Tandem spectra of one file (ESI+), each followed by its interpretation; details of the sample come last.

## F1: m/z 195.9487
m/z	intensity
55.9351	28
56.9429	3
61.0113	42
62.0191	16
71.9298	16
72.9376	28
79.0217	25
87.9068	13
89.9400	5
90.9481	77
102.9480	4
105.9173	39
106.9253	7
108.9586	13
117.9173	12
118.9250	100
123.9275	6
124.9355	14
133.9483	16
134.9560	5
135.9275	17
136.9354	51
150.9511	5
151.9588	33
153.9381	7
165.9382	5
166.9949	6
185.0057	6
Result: Reads as inorganic or metal-containing ion. It comes off at 1.3 min.

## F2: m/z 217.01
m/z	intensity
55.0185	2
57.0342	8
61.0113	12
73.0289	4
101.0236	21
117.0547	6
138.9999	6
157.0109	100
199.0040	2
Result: No confident formula. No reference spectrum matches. It comes off at 1.2 min.

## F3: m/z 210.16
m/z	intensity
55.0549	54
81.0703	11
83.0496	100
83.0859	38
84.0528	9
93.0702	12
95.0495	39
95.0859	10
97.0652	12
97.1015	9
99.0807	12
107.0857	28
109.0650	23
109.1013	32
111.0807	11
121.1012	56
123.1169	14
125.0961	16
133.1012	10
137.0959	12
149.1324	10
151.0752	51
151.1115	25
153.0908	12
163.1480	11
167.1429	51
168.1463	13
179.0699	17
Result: Fragments with one fitting formula: 167.1429 C11H19O+, 95.0495 C6H7O+, 83.0496 C5H7O+. No confident formula. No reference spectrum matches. It comes off at 1.3 min.

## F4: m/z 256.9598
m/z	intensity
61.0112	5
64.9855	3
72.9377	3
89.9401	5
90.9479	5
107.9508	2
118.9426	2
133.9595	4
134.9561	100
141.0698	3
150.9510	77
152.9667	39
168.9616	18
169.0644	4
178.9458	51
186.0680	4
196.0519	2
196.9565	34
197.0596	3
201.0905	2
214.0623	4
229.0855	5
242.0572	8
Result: Reads as inorganic or metal-containing ion. It comes off at 1.2 min.

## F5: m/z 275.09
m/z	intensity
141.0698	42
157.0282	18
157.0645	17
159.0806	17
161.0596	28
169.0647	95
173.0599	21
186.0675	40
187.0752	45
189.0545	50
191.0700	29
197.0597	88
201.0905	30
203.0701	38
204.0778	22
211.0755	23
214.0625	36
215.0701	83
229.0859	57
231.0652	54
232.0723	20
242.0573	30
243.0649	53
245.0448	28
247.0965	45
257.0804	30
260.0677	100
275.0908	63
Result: Fragments with one fitting formula: 157.0645 C11H9O+, 141.0698 C11H9+. No confident formula. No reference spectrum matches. It comes off at 1.2 min.

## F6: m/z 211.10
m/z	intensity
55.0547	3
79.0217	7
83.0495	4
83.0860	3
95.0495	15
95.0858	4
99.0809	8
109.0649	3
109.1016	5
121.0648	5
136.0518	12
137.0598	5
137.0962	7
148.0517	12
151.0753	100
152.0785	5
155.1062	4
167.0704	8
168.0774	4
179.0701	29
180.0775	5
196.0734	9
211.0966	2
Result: No confident formula. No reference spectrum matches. It comes off at 1.4 min.

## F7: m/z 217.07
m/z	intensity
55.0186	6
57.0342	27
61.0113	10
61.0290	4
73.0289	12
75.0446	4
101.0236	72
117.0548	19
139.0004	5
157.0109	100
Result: Fragments with one fitting formula: 117.0548 C5H9O3+, 101.0236 C4H5O3+, 73.0289 C3H5O2+. No confident formula. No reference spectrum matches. It comes off at 1.2 min.

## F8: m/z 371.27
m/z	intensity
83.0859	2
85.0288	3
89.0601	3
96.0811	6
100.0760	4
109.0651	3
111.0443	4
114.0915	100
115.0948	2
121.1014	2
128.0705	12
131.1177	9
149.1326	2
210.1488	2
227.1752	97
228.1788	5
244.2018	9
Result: Fragments with one fitting formula: 131.1177 C6H15N2O+, 128.0705 C6H10NO2+, 114.0915 C6H12NO+. No confident formula. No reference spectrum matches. It comes off at 1.3 min.

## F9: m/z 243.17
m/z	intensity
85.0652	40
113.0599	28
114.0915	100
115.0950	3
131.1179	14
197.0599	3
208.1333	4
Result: Fragments with one fitting formula: 114.0915 C6H12NO+, 113.0599 C6H9O2+, 85.0652 C5H9O+. No confident formula. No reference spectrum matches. It comes off at 1.2 min.

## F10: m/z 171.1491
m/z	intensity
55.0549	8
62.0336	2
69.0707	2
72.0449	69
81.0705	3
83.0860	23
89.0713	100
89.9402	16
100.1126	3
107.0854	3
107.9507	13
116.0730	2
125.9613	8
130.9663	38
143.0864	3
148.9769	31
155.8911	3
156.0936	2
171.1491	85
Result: Fragments with one fitting formula: 89.0713 C3H9N2O+, 83.0860 C6H11+, 72.0449 C3H6NO+. No confident formula. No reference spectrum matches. It comes off at 1.1 min.

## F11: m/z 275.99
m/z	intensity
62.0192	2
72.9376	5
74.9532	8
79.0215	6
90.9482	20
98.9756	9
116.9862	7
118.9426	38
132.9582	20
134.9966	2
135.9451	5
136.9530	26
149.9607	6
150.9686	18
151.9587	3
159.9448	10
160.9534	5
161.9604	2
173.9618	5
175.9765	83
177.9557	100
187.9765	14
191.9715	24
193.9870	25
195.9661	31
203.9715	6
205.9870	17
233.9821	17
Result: Reads as inorganic or metal-containing ion. It comes off at 1.3 min.

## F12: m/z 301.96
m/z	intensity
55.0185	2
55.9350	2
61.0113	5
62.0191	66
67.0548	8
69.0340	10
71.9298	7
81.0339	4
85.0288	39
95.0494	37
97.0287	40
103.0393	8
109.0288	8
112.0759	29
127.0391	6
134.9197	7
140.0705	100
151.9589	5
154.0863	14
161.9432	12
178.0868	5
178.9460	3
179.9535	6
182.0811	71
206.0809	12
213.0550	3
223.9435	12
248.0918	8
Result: Reads as inorganic or metal-containing ion. This scan alone may not settle the call. It comes off at 1.2 min.

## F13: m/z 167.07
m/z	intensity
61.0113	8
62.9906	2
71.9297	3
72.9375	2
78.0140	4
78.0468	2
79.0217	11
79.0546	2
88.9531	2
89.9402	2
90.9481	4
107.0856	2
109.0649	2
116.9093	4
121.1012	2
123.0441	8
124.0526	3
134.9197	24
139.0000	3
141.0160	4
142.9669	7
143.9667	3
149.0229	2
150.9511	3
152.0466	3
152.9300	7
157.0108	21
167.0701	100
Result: Fragments with one fitting formula: 123.0441 C7H7O2+, 107.0856 C8H11+, 79.0546 C6H7+. No confident formula. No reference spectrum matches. It comes off at 1.2 min.

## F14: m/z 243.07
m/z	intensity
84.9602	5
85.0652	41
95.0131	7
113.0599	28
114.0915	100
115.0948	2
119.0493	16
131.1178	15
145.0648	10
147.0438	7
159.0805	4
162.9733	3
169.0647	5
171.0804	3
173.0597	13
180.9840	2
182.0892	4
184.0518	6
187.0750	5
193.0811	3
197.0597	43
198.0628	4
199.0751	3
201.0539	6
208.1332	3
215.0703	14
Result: Fragments with one fitting formula: 113.0599 C6H9O2+, 95.0131 C5H3O2+, 85.0652 C5H9O+. No confident formula. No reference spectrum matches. It comes off at 1.3 min.

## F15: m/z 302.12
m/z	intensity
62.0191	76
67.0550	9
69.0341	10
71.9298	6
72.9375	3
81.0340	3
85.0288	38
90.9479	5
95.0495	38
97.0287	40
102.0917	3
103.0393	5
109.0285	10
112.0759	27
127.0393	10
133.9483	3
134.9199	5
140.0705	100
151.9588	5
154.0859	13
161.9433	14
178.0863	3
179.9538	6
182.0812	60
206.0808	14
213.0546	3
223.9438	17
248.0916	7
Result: Fragments with one fitting formula: 140.0705 C7H10NO2+, 97.0287 C5H5O2+, 95.0495 C6H7O+. No confident formula. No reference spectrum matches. It comes off at 1.2 min.

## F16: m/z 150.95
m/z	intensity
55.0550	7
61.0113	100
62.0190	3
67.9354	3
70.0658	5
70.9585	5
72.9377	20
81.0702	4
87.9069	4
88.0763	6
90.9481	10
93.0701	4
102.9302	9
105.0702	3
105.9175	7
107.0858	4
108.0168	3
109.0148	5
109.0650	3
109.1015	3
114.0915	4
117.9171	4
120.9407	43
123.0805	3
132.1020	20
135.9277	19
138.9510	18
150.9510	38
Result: Reads as inorganic or metal-containing ion. This scan alone may not settle the call. It comes off at 1.3 min.

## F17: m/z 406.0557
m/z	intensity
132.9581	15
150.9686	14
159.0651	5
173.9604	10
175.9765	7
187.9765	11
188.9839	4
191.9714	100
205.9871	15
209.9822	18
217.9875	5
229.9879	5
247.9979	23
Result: Reads as inorganic or metal-containing ion. It comes off at 1.2 min.

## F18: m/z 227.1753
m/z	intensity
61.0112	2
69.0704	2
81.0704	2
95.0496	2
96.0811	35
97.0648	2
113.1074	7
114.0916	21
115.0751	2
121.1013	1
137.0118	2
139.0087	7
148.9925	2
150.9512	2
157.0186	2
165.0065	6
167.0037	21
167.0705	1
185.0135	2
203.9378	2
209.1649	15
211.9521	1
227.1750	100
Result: Possibly a dimer of the ion at 114.0916. Fragments with one fitting formula: 114.0916 C6H12NO+, 113.1074 C6H13N2+, 96.0811 C6H10N+. No confident formula. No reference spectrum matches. It comes off at 1.1 min.

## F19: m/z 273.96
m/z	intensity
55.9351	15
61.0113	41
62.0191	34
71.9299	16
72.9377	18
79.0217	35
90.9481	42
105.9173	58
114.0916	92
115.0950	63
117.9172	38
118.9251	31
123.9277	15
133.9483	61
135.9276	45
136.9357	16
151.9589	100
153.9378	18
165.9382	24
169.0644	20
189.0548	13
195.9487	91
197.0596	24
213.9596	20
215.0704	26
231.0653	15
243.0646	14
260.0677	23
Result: Reads as inorganic or metal-containing ion. It comes off at 1.2 min.

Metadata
Organism: Euphorbiaceae
Mass spectrometer: Q-Exactive Plus
Preparation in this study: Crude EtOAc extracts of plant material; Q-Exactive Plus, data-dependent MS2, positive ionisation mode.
Extract: ethyl acetate
Method: Q-Exactive Plus, ddMS2, positive mode
Material: plant crude extract
Setting: New Caledonia
Dataset: New Caledonian Euphorbiaceae part1
